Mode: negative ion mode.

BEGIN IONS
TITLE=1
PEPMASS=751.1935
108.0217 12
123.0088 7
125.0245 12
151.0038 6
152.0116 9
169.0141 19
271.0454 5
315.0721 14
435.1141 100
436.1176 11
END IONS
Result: Tentative composition C30H39O22-. Collision energy 27.5.
Assigned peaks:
  108.0217 C6H4O2-•
  125.0245 C6H5O3-
  169.0141 C7H5O5-
  271.0454 C11H11O8-
  315.0721 C13H15O9-
  435.1141 C17H23O13-

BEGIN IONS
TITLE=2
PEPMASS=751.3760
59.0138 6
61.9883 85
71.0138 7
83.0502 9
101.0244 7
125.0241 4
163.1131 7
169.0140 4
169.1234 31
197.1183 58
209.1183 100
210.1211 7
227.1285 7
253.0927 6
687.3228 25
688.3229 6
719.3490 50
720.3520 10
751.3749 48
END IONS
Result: Tentative composition C35H59O17-. Collision energy 27.5.
Assigned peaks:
  59.0138 C2H3O2-
  71.0138 C3H3O2-
  83.0502 C5H7O-
  101.0244 C4H5O3-
  125.0241 C6H5O3-
  163.1131 C11H15O-
  169.0140 C7H5O5-
  169.1234 C10H17O2-
  197.1183 C11H17O3-
  209.1183 C12H17O3-
  227.1285 C12H19O4-
  253.0927 C9H17O8-
  687.3228 C33H51O15- (loss of C2H8O2)
  719.3490 C34H55O16- (loss of CH4O)
  751.3749 C35H59O17- precursor

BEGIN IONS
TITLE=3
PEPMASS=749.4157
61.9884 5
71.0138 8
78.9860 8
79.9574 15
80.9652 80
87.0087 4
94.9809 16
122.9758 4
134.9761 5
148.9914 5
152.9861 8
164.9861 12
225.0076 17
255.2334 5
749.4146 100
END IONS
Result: Tentatively the lipid SQDG 28:2;O (C37H66O13S, [M-H]-). Collision energy 27.5.
Assigned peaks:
  71.0138 C3H3O2-
  78.9860 CH3O2S-
  80.9652 HO3S-
  87.0087 C3H3O3-
  94.9809 CH3O3S-
  122.9758 C2H3O4S-
  134.9761 C3H3O4S-
  148.9914 C4H5O4S-
  152.9861 C3H5O5S-
  164.9861 C4H5O5S-
  225.0076 C6H9O7S-
  255.2334 C16H31O2-
  749.4146 C37H65O13S- precursor

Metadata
Organism listed for the study: Toxicodendron succedaneum
Instrument: Q Exactive
Study: Reference metabolome of Toxicodendron succedaneum, several tissues, redundant spectra removed
